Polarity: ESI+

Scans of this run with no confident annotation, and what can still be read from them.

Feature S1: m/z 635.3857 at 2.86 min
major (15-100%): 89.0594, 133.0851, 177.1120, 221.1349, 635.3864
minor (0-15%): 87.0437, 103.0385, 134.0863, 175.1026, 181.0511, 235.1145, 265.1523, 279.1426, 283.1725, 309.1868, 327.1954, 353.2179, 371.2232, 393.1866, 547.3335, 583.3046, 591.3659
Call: Low-mass fragments fit 103.0385 C4H7O3+, 89.0594 C4H9O2+, 87.0437 C4H7O2+. Formula: undetermined. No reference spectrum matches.

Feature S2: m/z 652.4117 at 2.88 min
major (15-100%): 89.0604, 133.0847 [C6H13O3+ (*CCOCCOCCO)], 635.3839 [C28H59O15+ loss of NH3], 636.3878, 652.4114 [C28H62NO15+ (precursor)]
minor (0-15%): 87.0449, 90.0653, 151.0380 [C8H7O3+], 159.1055, 177.1083, 181.0488 [C9H9O4+], 221.1394 [C13H19NO2+•], 223.1107 [C16H15O+], 266.1602, 307.1505, 313.0925, 327.1951 [C21H27O3+], 365.2044, 367.2116, 369.2234, 387.1803, 637.3923
Call: [M+NH4]+ of C28H58O15, probably HO-PEG14-OH, OCCOCCOCCOCCOCCOCCOCCOCCOCCOCCOCCOCCOCCOCCO. Class: Organooxygen compounds.
Structure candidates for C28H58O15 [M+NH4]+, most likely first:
HO-PEG14-OH, OCCOCCOCCOCCOCCOCCOCCOCCOCCOCCOCCOCCOCCOCCO 73%
something else 27%

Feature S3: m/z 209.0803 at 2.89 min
major (15-100%): 177.0547 [C10H9O3+ loss of CH4O], 209.0801 [C11H13O4+ (precursor)]
minor (0-15%): 89.0390 [C7H5+], 93.0712, 107.0478 [C7H7O+], 121.0620, 131.0468, 133.1003, 134.0371, 145.0285 [C9H5O2+ loss of C2H8O2], 147.0432 [C9H7O2+ loss of C2H6O2], 148.0456, 149.0593 [C9H9O2+ loss of C2H4O2], 153.0578, 163.0897, 166.0601, 173.1349, 178.0545, 181.0844 [C10H13O3+ loss of CO], 191.0678, 192.0759, 193.0562
Call: C11H13O4+; most likely C11H12O4 as [M+H]+. No structure assigned. A better scan would help confirm this.
Structure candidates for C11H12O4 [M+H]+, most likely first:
Sinapaldehyde, COc1cc(C=CC=O)cc(OC)c1O 13%
something else 87%

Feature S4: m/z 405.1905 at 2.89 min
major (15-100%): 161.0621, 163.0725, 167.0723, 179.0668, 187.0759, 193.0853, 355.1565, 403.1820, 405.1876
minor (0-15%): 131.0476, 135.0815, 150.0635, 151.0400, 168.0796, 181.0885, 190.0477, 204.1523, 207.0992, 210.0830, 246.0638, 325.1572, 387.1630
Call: Ion formula C22H29O7+; adduct and structure open. A better scan would help confirm this. Some main peaks are unassigned, so the spectrum may be mixed.

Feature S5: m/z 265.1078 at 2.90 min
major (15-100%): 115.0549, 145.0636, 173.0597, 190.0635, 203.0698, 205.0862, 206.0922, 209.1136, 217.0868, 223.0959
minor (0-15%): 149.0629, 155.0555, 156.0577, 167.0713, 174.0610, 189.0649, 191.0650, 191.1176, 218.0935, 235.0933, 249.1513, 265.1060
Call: Ion formula C14H17O5+; adduct and structure open. A better scan would help confirm this.

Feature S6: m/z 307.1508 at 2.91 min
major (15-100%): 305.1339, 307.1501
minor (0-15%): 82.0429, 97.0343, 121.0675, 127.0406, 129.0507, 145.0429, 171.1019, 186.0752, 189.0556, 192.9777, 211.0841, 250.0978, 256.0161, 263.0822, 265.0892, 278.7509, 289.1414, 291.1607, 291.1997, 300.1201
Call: Ion formula probably C15H24NaO5+. A better scan would help confirm this.

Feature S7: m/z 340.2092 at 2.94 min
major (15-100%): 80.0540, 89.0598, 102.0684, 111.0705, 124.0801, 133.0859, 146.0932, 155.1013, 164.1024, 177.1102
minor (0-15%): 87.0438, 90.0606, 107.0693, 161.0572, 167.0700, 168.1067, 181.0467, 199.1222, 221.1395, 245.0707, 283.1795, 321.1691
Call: Low-mass fragments fit 133.0859 C6H13O3+, 107.0693 C4H11O3+, 89.0598 C4H9O2+, 87.0438 C4H7O2+. Formula: undetermined. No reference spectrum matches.

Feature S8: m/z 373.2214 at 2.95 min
major (15-100%): 109.1017 [C8H13+], 135.1160 [C10H15+], 175.1477 [C13H19+], 193.1580 [C13H21O+], 211.1692 [C13H23O2+]
minor (0-15%): 95.0844, 119.0852 [C9H11+], 121.1023, 133.0999 [C10H13+], 136.1182, 137.0960 [C9H13O+], 149.1301, 151.1469 [C11H19+], 179.0706 [C10H11O3+], 191.1414 [C13H19O+], 212.1694
Call: Tentatively CC1=C(CCC(C)OC2OC(CO)C(O)C(O)C2O)C(C)(C)CC(=O)C1 or a related isomer (C19H32O7, [M+H]+).
Structure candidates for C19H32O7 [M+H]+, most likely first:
CC1=C(CCC(C)OC2OC(CO)C(O)C(O)C2O)C(C)(C)CC(=O)C1 55%
something else 45%

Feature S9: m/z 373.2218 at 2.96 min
major (15-100%): 135.1163 [C10H15+], 193.1588 [C13H21O+], 211.1686 [C13H23O2+]
minor (0-15%): 95.0856, 107.0867, 109.1006 [C8H13+], 119.0839, 133.1010 [C10H13+], 137.0944, 151.1474 [C11H19+], 165.1651, 175.1484 [C13H19+], 212.1724
Call: Tentatively CC1=C(CCC(C)OC2OC(CO)C(O)C(O)C2O)C(C)(C)CC(=O)C1 or a related isomer (C19H32O7, [M+H]+).
Structure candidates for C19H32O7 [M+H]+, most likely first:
CC1=C(CCC(C)OC2OC(CO)C(O)C(O)C2O)C(C)(C)CC(=O)C1 56%
something else 44%

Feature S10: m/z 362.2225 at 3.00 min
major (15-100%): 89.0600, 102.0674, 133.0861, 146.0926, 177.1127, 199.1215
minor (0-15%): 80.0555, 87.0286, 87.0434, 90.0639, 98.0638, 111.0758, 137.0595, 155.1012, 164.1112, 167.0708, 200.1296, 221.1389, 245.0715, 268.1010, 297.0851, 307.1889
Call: Low-mass fragments fit 133.0861 C6H13O3+, 89.0600 C4H9O2+, 87.0434 C4H7O2+. Formula: undetermined. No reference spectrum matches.

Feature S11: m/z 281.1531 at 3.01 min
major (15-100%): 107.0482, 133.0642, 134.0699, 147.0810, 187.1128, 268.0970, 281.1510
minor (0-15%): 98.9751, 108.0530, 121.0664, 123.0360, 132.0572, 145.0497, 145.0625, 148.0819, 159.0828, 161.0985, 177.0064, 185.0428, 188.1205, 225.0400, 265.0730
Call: Ion formula probably C19H21O2+. A better scan would help confirm this.

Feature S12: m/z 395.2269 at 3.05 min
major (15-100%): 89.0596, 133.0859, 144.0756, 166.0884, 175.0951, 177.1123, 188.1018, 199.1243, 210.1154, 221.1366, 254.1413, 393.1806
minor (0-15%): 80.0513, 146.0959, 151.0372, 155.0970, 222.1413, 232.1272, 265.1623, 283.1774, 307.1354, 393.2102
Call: Low-mass fragments fit 146.0959 C10H12N+, 144.0756 C5H10N3O2+, 133.0859 C6H13O3+, 89.0596 C4H9O2+. Formula: undetermined. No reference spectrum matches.

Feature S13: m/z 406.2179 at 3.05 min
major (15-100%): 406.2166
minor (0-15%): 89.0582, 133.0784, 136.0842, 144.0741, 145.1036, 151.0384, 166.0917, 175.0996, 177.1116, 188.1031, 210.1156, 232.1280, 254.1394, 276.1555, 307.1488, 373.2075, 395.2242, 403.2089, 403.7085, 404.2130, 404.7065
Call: Reads as magnesium adduct ion (MgC16H35N4O4Cl+).

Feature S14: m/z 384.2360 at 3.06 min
major (15-100%): 89.0593 [C4H9O2+], 102.0685, 124.0814, 133.0849 [C6H13O3+], 146.0925, 155.0996, 177.1119 [C8H17O4+], 221.1377 [C10H21O5+]
minor (0-15%): 80.0545, 87.0440 [C4H7O2+], 90.0638, 107.0678, 111.0717, 120.0822, 134.0876, 164.1035, 178.1148, 199.1253, 243.1513, 250.1594, 265.1623 [C12H25O6+], 309.1898
Call: Ion formula probably C20H34NO6+. A better scan would help confirm this.

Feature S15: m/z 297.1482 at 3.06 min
major (15-100%): 107.0490 [C7H7O+], 133.0645 [C9H9O+], 177.0936, 279.1419, 297.1454 [C19H21O3+ (precursor)]
minor (0-15%): 95.0500, 108.0560, 116.0617, 121.0707, 134.0692, 135.0777, 157.0974, 191.1042, 192.1117, 211.1340, 219.0844, 223.1115 [C16H15O+ loss of C3H6O2], 223.8210, 237.0895 [C16H13O2+ loss of C3H8O], 251.1131, 277.1698, 280.1357
Call: C19H21O3+; most likely C19H20O3 as [M+H]+. No structure assigned.
